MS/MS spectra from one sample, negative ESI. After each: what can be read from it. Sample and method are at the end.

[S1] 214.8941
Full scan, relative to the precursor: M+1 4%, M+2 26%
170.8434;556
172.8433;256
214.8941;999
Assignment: Likely inorganic or metal-containing ion. A better scan would help confirm this. Estimated probability 0.78. Elutes at 41 s.

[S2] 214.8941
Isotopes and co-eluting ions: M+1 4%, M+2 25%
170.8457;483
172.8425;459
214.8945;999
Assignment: Likely inorganic or metal-containing ion. A better scan would help confirm this. Estimated probability 0.78. Elutes at 44 s.

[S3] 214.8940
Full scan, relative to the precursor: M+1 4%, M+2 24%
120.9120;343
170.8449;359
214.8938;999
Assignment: Likely inorganic or metal-containing ion. A better scan would help confirm this. Estimated probability 0.78. Elutes at 46 s.

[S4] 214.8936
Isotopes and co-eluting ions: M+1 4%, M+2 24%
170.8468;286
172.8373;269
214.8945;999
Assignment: Likely inorganic or metal-containing ion. A better scan would help confirm this. Estimated probability 0.78. Elutes at 52 s.

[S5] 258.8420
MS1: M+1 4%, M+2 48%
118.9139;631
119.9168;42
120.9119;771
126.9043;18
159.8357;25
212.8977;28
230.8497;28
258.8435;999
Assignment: Likely inorganic or metal-containing ion. A better scan would help confirm this. Estimated probability 0.78. Elutes at 57 s.

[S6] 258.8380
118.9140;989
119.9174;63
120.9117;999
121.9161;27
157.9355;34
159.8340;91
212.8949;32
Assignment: Likely inorganic or metal-containing ion. Estimated probability 0.80. Elutes at 63 s.

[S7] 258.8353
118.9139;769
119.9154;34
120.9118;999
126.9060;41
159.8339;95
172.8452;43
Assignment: Likely inorganic or metal-containing ion. Estimated probability 0.80. Elutes at 64 s.

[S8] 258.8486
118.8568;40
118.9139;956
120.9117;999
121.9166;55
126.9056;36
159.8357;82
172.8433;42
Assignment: Likely inorganic or metal-containing ion. Estimated probability 0.80. Elutes at 69 s.

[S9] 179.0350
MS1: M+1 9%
120.0217;999 = C7H4O2-•
121.0250;257
Assignment: Ion C9H7O4-, likely [M-H]- of C9H8O4; structure open. Estimated probability 0.88. Elutes at 281 s.

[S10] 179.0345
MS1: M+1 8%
119.0123;211
120.0208;999 = C7H4O2-•
122.0341;175
179.0355;531 = C9H7O4- precursor
Assignment: Ion formula C9H7O4-; adduct and structure open. A better scan would help confirm this. Estimated probability 0.97. Elutes at 282 s.

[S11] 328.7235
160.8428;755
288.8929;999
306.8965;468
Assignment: Likely inorganic or metal-containing ion. A better scan would help confirm this. Estimated probability 0.78. Elutes at 284 s.

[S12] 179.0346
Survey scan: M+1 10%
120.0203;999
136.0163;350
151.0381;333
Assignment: Ion formula C9H7O4-; adduct and structure open. A better scan would help confirm this. Elutes at 285 s.

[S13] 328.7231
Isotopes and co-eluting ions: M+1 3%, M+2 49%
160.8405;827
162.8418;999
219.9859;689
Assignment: Likely inorganic or metal-containing ion. A better scan would help confirm this. Estimated probability 0.78. Elutes at 288 s.

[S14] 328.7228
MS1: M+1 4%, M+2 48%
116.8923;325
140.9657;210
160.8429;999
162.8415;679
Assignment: Likely inorganic or metal-containing ion. A better scan would help confirm this. Estimated probability 0.78. Elutes at 289 s.

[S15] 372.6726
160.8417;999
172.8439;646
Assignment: Likely inorganic or metal-containing ion. A better scan would help confirm this. Estimated probability 0.78. Elutes at 307 s.

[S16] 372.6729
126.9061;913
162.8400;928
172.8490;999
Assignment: Likely inorganic or metal-containing ion. A better scan would help confirm this. Estimated probability 0.78. Elutes at 311 s.

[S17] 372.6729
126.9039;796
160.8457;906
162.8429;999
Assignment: Likely inorganic or metal-containing ion. A better scan would help confirm this. Estimated probability 0.78. Elutes at 312 s.

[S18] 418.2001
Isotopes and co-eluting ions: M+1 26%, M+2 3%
107.0135;159
118.0406;190 = C6H4N3-
121.0757;185
126.9043;426
148.0638;220 = C6H6N5-
163.0876;740 = C9H11N2O-
165.0948;172
190.0990;999 = C10H12N3O-
191.0804;159 = C8H9N5O-•
252.0892;215 = C13H10N5O- (C9H14N2O lost)
294.9032;400
310.1284;276
312.9144;190
418.1989;964 = C22H24N7O2- precursor
Assignment: Ion C22H24N7O2-, likely [M-H]- of C22H25N7O2; structure open. Estimated probability 0.74. Elutes at 324 s.

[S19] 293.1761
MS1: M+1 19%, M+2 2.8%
126.9043;89
192.1155;62
193.1169;20
218.0951;22
220.1466;594 = C14H20O2-•
221.1549;999 = C14H21O2- (C3H4O2 lost)
222.1587;176
236.1053;590 = C13H16O4-•
237.1090;65
Assignment: [M-H]- of C17H26O4; a weak lead is CC(C)(C)C1=CC(O)(CCC(=O)O)C=C(C(C)(C)C)C1=O or something close to it. Estimated probability 0.51. Elutes at 329 s.
Candidates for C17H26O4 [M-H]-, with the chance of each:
- CC(C)(C)C1=CC(O)(CCC(=O)O)C=C(C(C)(C)C)C1=O (44%)
- 2-(3,5-ditert-butyl-4-hydroxyphenoxy)propanoic acid, CC(Oc1cc(C(C)(C)C)c(O)c(C(C)(C)C)c1)C(=O)O (10%)
- not listed (46%)

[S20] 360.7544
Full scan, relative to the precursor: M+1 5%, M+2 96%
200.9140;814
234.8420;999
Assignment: Likely inorganic or metal-containing ion. A better scan would help confirm this. Estimated probability 0.78. Elutes at 355 s.

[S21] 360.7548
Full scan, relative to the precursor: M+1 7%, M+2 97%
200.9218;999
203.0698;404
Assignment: Likely inorganic or metal-containing ion. A better scan would help confirm this. Estimated probability 0.78. Elutes at 356 s.

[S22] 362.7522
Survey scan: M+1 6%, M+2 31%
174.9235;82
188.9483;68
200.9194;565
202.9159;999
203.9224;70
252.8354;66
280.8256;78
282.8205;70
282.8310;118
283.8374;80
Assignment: Likely inorganic or metal-containing ion. Estimated probability 0.80. Elutes at 361 s.

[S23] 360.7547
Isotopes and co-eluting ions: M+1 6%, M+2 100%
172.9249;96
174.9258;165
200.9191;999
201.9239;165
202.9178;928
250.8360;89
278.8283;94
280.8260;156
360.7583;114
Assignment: Likely inorganic or metal-containing ion. Estimated probability 0.80. Elutes at 363 s.

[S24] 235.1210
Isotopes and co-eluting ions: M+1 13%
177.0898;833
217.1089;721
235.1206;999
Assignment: Best ion formula, uncertain: C11H15N4O2-. A better scan would help confirm this. Elutes at 375 s.

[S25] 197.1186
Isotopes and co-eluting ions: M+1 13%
153.1287;999 = C10H17O- (CO2 lost)
179.1078;216 = C11H15O2- (H2O lost)
Assignment: Ion C11H17O3-, likely [M-H]- of C11H18O3; structure open. Estimated probability 0.95. Elutes at 376 s.

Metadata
Organism: Asparagopsis taxiformis
Acquired on: Bruker timsTOF
Study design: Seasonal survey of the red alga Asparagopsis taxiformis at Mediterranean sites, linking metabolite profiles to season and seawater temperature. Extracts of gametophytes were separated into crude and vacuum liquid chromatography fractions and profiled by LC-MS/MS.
Material: gametophyte thalli
Time: Summer
Sampling year: 2022
This injection: temp: 30
Dataset: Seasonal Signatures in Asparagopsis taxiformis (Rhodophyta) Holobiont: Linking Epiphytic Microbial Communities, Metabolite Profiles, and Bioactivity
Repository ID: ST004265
